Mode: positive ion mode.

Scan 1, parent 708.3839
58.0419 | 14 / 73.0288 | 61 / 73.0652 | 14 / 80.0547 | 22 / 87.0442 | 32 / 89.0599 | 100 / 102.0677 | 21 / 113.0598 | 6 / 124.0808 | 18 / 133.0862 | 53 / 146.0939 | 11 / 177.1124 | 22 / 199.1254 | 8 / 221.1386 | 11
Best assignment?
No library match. Formula: undetermined. Low-mass fragments fit 133.0862 C6H13O3+, 89.0599 C4H9O2+, 73.0288 C3H5O2+. Often a marker: 133.0862 (polyethylene glycol unit), 89.0599 (polyethylene glycol unit); isomers are possible. Retention time: 3.8 min.

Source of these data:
Instrument: Q Exactive
Sample: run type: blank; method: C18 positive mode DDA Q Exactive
Data set: Maternal Infant Mouse Antibiotics
MassIVE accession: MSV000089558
